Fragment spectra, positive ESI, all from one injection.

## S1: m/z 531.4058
[62.9891 | 4 / 69.0707 | 3 / 71.0843 | 9 / 73.0280 | 5 C3H5O2+ / 77.0042 | 7 / 85.1015 | 9 C6H13+ / 86.9907 | 3 / 99.1172 | 3 / 105.0000 | 100 C3H5O2S+ / 106.0027 | 9 / 106.9954 | 3 / 113.1291 | 4 / 123.0090 | 4 / 147.0466 | 3 / 159.0089 | 4 / 169.1957 | 4 C12H25+ / 177.0213 | 5 C6H9O4S+ / 251.0427 | 4 / 273.1861 | 9 / 307.1183 | 4 / 345.2100 | 29 C18H33O4S+ / 346.2099 | 6 / 347.2106 | 4 / 363.1706 | 12 / 475.2937 | 3 / 531.4012 | 6 C30H59O5S+ (precursor)]
What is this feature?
[M+H]+ of C30H58O5S; probably CCCCCCCCCCCCOC(=O)CCSCCC(=O)OCCCCCCC(O)CCCCC or a near isomer. Likely class: Carboxylic acids and derivatives. RT 10.8 min.
Candidates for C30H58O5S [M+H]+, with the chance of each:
Didodecyl 3,3'-sulphinylbispropionate, CCCCCCCCCCCCOC(=O)CC[S+]([O-])CCC(=O)OCCCCCCCCCCCC: 0.21
CCCCCCCCCCCCOC(=O)CCSCCC(=O)OCCCCCCC(O)CCCCC: 0.13
none of these: 0.66

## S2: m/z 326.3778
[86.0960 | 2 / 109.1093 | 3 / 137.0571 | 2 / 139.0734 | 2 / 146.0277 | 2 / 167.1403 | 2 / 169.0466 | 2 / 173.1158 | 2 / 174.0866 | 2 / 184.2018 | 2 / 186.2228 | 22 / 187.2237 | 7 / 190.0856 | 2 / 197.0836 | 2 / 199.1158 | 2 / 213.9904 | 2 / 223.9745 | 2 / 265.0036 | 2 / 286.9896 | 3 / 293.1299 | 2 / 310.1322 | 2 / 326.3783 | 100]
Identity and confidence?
Best ion formula, uncertain: C22H48N+. RT 11.0 min.

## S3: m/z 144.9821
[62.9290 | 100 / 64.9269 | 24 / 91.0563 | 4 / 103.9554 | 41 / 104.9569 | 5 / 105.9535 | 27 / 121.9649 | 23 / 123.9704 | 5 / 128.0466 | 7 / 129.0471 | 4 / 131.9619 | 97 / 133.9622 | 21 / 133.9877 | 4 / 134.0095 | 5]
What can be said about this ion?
Reads as inorganic or metal-containing ion. RT 11.0 min.

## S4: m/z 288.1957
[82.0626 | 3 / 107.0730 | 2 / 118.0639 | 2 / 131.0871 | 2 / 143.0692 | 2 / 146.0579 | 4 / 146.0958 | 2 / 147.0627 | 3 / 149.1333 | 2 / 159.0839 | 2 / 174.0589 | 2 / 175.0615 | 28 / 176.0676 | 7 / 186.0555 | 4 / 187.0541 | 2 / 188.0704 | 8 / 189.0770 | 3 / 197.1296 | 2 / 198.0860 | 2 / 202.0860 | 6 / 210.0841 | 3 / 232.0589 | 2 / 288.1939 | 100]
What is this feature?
Ion formula C18H26NO2+; adduct and structure open. A better scan would help confirm this. RT 11.3 min.

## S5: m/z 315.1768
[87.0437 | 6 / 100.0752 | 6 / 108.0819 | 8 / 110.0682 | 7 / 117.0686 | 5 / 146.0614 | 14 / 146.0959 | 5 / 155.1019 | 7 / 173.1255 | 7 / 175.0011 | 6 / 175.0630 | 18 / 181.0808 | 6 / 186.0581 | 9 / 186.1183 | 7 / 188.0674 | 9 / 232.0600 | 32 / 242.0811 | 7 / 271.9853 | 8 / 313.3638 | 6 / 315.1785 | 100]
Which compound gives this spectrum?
Small ions: 146.0959 C10H12N+, 87.0437 C4H7O2+. RT 11.6 min.

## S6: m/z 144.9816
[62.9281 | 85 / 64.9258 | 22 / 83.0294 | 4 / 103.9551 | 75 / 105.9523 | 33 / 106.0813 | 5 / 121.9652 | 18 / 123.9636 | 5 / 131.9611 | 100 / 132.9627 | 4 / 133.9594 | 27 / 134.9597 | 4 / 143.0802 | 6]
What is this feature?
Reads as inorganic or metal-containing ion. RT 11.6 min.

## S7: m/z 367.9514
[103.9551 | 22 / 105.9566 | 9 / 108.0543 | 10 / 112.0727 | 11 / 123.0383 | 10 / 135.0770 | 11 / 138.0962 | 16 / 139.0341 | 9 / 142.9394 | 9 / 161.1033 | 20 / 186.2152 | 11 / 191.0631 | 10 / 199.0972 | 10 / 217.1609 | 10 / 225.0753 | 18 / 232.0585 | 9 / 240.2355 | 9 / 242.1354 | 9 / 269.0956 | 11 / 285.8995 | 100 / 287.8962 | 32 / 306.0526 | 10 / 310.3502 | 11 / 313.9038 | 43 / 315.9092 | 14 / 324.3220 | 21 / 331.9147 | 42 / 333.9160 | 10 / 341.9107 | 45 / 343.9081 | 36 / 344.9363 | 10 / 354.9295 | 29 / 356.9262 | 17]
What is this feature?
Reads as inorganic or metal-containing ion. A better scan would help confirm this. RT 11.7 min.

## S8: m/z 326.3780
[97.0650 | 2 / 129.0690 | 2 / 141.0313 | 1 / 141.0669 | 1 / 145.0381 | 1 / 147.0814 | 2 / 157.0847 | 3 / 183.0644 | 2 / 184.2045 | 2 / 186.2213 | 32 C12H28N+ / 187.2248 | 6 / 197.1164 | 1 / 223.9740 | 1 / 229.1040 | 1 / 245.9621 | 2 / 249.1104 | 1 / 273.9653 | 2 / 326.3779 | 100 C22H48N+ (precursor)]
Annotation?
Ion formula C22H48N+; adduct and structure open. A better scan would help confirm this. RT 12.3 min.

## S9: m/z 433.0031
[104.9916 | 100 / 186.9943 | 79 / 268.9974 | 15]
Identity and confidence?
Likely salt cluster ion: C10H15O10Na6+. RT 12.7 min.

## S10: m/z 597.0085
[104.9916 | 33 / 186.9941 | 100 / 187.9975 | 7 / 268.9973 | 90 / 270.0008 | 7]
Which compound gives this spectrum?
Likely salt cluster ion: C14H21O14Na8+. RT 12.7 min.

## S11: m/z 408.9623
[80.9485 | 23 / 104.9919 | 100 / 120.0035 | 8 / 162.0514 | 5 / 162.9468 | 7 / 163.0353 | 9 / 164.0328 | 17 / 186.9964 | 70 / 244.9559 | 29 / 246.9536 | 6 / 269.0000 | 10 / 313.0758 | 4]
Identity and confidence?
Likely salt cluster ion: C8H12O8ClNa6+. RT 12.8 min.

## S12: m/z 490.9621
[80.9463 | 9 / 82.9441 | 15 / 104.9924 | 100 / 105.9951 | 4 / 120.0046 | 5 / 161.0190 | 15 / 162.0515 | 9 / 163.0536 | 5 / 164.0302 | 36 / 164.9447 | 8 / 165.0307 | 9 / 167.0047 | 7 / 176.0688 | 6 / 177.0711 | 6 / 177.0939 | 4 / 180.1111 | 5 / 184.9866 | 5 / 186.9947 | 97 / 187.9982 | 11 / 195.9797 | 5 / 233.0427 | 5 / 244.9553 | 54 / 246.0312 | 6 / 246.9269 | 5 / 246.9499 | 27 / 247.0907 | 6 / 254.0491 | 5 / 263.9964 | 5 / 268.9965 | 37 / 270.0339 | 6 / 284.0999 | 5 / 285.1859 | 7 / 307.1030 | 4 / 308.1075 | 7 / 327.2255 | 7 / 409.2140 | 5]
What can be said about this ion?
Likely salt cluster ion: C10H15O10ClNa7+. RT 12.8 min.

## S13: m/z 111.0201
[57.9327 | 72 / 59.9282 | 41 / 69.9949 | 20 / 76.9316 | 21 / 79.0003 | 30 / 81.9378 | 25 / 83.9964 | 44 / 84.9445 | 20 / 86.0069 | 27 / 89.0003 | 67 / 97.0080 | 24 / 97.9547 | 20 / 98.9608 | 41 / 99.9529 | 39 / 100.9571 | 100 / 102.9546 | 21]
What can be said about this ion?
Reads as inorganic or metal-containing ion. RT 13.2 min.

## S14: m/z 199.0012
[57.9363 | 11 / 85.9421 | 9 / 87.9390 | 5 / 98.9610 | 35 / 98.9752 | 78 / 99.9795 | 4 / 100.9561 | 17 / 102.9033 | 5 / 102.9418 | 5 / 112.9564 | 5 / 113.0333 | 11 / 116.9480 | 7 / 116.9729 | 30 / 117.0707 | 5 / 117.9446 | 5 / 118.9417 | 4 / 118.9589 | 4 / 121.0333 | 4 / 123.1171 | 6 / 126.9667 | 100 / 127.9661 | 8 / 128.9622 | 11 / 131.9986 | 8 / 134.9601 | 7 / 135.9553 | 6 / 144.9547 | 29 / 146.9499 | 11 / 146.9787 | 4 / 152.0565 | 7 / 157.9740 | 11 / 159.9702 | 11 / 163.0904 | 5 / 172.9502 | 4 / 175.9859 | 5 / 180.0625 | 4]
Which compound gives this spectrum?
Reads as inorganic or metal-containing ion. RT 13.2 min.

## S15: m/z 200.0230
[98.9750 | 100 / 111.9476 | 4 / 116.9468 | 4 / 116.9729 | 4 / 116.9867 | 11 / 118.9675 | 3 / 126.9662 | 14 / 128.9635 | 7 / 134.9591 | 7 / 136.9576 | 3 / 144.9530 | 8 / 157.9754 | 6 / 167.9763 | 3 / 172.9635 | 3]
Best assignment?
Reads as inorganic or metal-containing ion. RT 13.5 min.

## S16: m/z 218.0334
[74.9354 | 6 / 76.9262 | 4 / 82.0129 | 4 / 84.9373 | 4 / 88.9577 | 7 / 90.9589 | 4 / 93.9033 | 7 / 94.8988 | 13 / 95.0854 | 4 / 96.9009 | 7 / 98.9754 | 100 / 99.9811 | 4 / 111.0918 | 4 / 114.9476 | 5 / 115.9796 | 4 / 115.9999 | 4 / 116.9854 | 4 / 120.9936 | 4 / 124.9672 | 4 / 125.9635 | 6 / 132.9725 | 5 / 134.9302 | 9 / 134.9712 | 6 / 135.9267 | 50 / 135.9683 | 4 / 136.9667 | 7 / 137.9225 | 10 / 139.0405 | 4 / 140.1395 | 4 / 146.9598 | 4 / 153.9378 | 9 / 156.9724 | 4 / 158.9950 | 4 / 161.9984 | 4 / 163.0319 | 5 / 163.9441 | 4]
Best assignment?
Reads as inorganic or metal-containing ion. RT 13.5 min.

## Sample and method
Organism: Pseudomonas aeruginosa
MS platform: impact
Preparation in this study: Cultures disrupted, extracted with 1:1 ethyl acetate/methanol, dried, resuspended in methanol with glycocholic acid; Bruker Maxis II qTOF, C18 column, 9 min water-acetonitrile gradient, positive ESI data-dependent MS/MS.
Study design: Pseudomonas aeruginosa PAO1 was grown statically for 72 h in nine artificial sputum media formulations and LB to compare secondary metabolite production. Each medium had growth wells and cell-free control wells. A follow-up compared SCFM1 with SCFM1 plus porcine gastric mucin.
Time: 72 h
Strain: PAO1
Medium: LB
Setting: static 24-well plate, 37 C
Project: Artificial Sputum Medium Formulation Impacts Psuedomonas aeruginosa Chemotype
Keywords: artificial sputum medium, ASM, Biofilm
Repository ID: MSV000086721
